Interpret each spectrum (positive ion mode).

{"spectrum": "F1", "pepmass": 776.5553, "mz": [81.0681, 111.0698, 119.0818, 120.9667, 131.0748, 134.1071, 147.1202, 170.0600, 184.0717, 244.1922, 255.1843, 294.3133, 295.2516, 385.2408, 385.2732, 386.2808, 389.2912, 392.2908, 436.9086, 480.1052, 508.2875, 591.5286, 599.5120, 633.5876, 635.5289, 637.5421, 650.5034, 692.4427, 693.9999, 728.0074, 770.6228, 772.6036, 773.5215, 773.6496, 774.6273, 776.5581], "intensity": [8, 3, 4, 4, 4, 4, 4, 3, 100, 4, 4, 4, 5, 4, 27, 8, 6, 5, 3, 4, 4, 4, 4, 4, 9, 7, 3, 4, 5, 4, 4, 4, 6, 4, 5, 44], "ion": ["", "", "", "", "", "", "", "", "C5H15NO4P+", "C13H26NO3+", "", "", "", "", "", "", "", "", "", "", "", "", "", "", "", "", "", "", "", "", "", "", "", "", "", ""]}
Best ion formula, uncertain: C45H79NO7P+. Class: Glycerophospholipids. Confidence 0.72. RT 7.9 min.

{"spectrum": "F2", "pepmass": 909.5441, "mz": [145.1032, 171.1148, 184.0705, 188.1209, 195.0005, 203.0471, 205.8998, 260.2313, 280.8633, 283.0176, 299.1031, 341.3065, 463.3822, 504.5180, 509.2059, 623.4899, 624.5279, 627.5319, 628.5472, 629.5544, 648.5146, 649.5197, 651.5183, 652.5171, 652.5609, 653.5319, 654.5643, 657.3042, 667.5374, 868.0119, 898.5804, 905.5009, 906.4684, 906.5152, 907.5304, 909.5499], "intensity": [4, 4, 5, 3, 3, 4, 5, 4, 4, 100, 3, 5, 3, 5, 4, 5, 4, 13, 12, 4, 3, 15, 5, 3, 5, 4, 4, 3, 3, 3, 4, 5, 5, 4, 8, 75], "ion": ["", "", "", "", "", "", "", "", "", "C6H13NaO9P+", "", "C21H41O3+", "", "", "", "", "", "", "", "", "", "", "", "", "", "", "", "", "", "", "", "", "", "", "", "C47H83NaO13P+ (precursor)"]}
Likely the lipid PI 38:4 (C47H83O13P, [M+Na]+). Confidence 0.75. RT 8.6 min.

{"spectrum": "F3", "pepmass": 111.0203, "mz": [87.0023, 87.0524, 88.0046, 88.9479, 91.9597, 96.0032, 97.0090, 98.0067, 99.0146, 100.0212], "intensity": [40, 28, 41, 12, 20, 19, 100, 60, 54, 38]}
Best ion formula, uncertain: C2H8O3P+. Some main peaks are unassigned, so the spectrum may be mixed. RT 7.6 min.

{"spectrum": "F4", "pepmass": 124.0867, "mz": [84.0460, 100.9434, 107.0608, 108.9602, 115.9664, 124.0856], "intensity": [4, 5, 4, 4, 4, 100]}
Likely formula C6H9N3 ([M+H]+, ion C6H10N3+). RT 8.7 min.

{"spectrum": "F5", "pepmass": 776.5551, "mz": [79.0546, 83.0864, 104.0443, 117.0658, 119.0839, 121.0999, 131.0906, 133.0997, 184.0720, 195.0021, 247.0899, 297.2773, 308.0961, 385.2708, 386.2732, 392.2894, 404.0496, 437.7131, 481.8628, 504.3454, 508.2773, 613.4760, 624.1993, 635.5360, 636.5464, 639.5661, 656.5106, 693.9904, 712.6956, 736.0382, 758.5613, 773.4457, 773.5100, 774.3925, 774.5245, 776.5533], "intensity": [4, 9, 4, 4, 3, 4, 5, 3, 100, 4, 3, 5, 3, 31, 5, 11, 4, 4, 3, 4, 7, 5, 3, 11, 8, 5, 4, 9, 4, 6, 3, 4, 4, 5, 6, 43], "ion": ["", "C6H11+", "", "", "", "C9H13+", "", "", "C5H15NO4P+", "", "", "C19H37O2+", "", "", "", "C20H43NO4P+", "", "", "", "", "C27H43NO6P+", "", "", "", "C39H75NO3P+", "", "", "", "", "", "", "", "", "", "", "C45H79NO7P+ (precursor)"]}
Best ion formula, uncertain: C45H79NO7P+. Class: Glycerophospholipids. Confidence 0.75. RT 7.4 min.

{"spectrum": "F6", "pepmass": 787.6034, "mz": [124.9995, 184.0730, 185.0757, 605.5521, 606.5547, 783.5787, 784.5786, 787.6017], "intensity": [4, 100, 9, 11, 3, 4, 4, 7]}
Best ion formula, uncertain: C44H85NO8P+. What was isolated is the M+1 isotope of that ion. Confidence 0.84. RT 7.8 min.

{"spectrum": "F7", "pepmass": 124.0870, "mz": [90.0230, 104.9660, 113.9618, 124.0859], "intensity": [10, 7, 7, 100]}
Best ion formula, uncertain: C6H10N3+. RT 7.0 min.

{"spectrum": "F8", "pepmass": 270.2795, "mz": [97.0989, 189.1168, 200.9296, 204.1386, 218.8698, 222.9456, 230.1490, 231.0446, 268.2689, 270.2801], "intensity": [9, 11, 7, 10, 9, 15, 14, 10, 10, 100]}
Best ion formula, uncertain: C17H36NO+. A better scan would help confirm this. RT 8.7 min.

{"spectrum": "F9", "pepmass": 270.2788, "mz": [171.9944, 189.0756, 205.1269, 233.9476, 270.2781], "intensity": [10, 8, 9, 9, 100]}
Best ion formula, uncertain: C17H36NO+. RT 7.7 min.

{"spectrum": "F10", "pepmass": 758.5709, "mz": [124.9992, 184.0731, 185.0740, 756.5510, 758.5708], "intensity": [3, 100, 5, 3, 42], "ion": ["", "C5H15NO4P+", "", "", "C42H81NO8P+ (precursor)"]}
Tentatively the lipid PC 34:2 (C42H80NO8P, [M+H]+). Confidence 0.54. RT 8.4 min.

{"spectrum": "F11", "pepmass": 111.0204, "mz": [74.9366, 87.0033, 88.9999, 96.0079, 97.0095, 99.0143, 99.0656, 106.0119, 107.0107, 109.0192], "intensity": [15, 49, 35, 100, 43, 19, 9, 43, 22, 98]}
Unknown. RT 8.7 min.

{"spectrum": "F12", "pepmass": 420.3309, "mz": [98.9841, 168.0117, 171.1372, 171.9987, 193.0003, 193.0281, 209.1895, 211.0206, 216.8618, 216.9194, 229.0445, 244.9482, 259.1193, 272.9940, 275.0531, 275.9877, 276.8565, 289.0362, 302.8831, 313.2130, 335.1617, 341.2183, 343.1925, 361.2022, 372.7582, 376.1803, 389.2617, 389.7642, 396.1125, 400.7788, 402.1376, 403.2518, 403.2996, 404.3086, 408.7812, 420.3305], "intensity": [5, 6, 100, 4, 6, 4, 5, 5, 6, 5, 5, 4, 4, 4, 4, 4, 6, 5, 4, 5, 3, 5, 3, 4, 5, 3, 7, 4, 4, 4, 4, 4, 10, 3, 5, 15], "ion": ["", "", "C10H19O2+", "", "", "", "C14H25O+", "", "", "", "", "", "", "", "", "", "", "", "", "", "", "", "", "", "", "", "", "", "", "", "", "", "", "", "", "C22H46NO6+ (precursor)"]}
Likely Triethylene glycol bis(2-ethylhexanoate), CCCCC(CC)C(=O)OCCOCCOCCOC(=O)C(CC)CCCC or a close isomer (C22H42O6, [M+NH4]+). Confidence 0.75. RT 7.4 min.
Chance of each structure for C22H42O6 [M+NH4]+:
- Triethylene glycol bis(2-ethylhexanoate), CCCCC(CC)C(=O)OCCOCCOCCOC(=O)C(CC)CCCC: 0.43
- 2-[2-(2-octanoyloxyethoxy)ethoxy]ethyl octanoate, CCCCCCCC(=O)OCCOCCOCCOC(=O)CCCCCCC: 0.03
- not listed: 0.54

{"spectrum": "F13", "pepmass": 836.5376, "mz": [95.0845, 118.8567, 119.0467, 121.0996, 173.0104, 177.0925, 184.0714, 185.0777, 267.2652, 386.2802, 389.3265, 399.2685, 526.3167, 540.1146, 574.5084, 577.5224, 578.5146, 580.5237, 651.5361, 652.3563, 652.4896, 652.5383, 653.4876, 653.5343, 655.5571, 656.5858, 693.3638, 710.6434, 750.7838, 776.5912, 832.5864, 833.5193, 833.5899, 834.5209, 834.5828, 836.5461], "intensity": [11, 11, 11, 10, 11, 12, 82, 13, 10, 11, 12, 10, 21, 10, 16, 77, 29, 12, 100, 12, 16, 64, 12, 19, 36, 20, 11, 10, 12, 11, 14, 10, 34, 30, 14, 87], "ion": ["C7H11+", "", "", "C9H13+", "", "", "", "", "", "", "C22H45O5+", "C29H35O+", "", "", "", "", "C36H68NO4+", "", "", "C34H55NO9P+", "", "", "", "C39H73O7+", "", "", "", "", "", "", "", "", "", "", "", "C46H79NO10P+ (precursor)"]}
Likely formula C46H78NO10P ([M+H]+, ion C46H79NO10P+). Class: Glycerophospholipids. A better scan would help confirm this. Confidence 0.91. RT 7.4 min.

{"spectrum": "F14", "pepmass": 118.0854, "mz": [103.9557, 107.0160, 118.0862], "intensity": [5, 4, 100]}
Best ion formula, uncertain: C5H12NO2+. A better scan would help confirm this. RT 8.1 min.

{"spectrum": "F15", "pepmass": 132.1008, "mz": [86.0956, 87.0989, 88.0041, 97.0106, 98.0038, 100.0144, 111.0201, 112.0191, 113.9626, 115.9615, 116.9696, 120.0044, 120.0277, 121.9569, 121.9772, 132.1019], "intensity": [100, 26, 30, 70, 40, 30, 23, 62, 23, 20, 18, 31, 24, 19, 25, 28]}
Best ion formula, uncertain: C6H14NO2+. A better scan would help confirm this. Some main peaks are unassigned, so the spectrum may be mixed. RT 8.2 min.

{"spectrum": "F16", "pepmass": 909.5464, "mz": [119.0905, 129.0526, 170.0247, 196.0630, 256.9954, 274.0987, 283.0177, 284.0208, 286.9911, 315.0185, 381.7243, 398.1720, 463.2272, 526.3385, 624.2946, 625.3013, 627.5374, 628.5308, 645.4941, 650.5361, 651.4837, 652.5225, 652.5681, 681.0978, 722.6266, 738.1361, 745.9893, 812.5603, 866.9989, 883.3350, 884.4335, 901.5718, 905.4763, 906.4922, 907.5266, 909.5439], "intensity": [5, 6, 5, 4, 5, 12, 100, 8, 9, 4, 6, 8, 7, 8, 5, 6, 21, 5, 5, 5, 5, 7, 5, 5, 6, 7, 6, 5, 6, 7, 5, 5, 7, 6, 12, 81], "ion": ["", "C4H10NaO3+", "", "", "", "", "C6H13NaO9P+", "", "", "", "", "", "", "", "", "C28H50O13P+", "C41H71O4+", "", "", "", "", "", "", "", "", "", "", "", "", "", "", "", "", "", "", "C47H83NaO13P+ (precursor)"]}
Likely the lipid PI 38:4 (C47H83O13P, [M+Na]+). Confidence 0.75. RT 7.6 min.

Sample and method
Mass spectrometer: maXis
Study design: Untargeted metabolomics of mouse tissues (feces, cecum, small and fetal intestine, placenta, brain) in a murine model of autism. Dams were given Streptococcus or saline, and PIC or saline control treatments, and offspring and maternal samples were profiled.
Run details: run type: blank
Dataset: CalTech murine model autism study
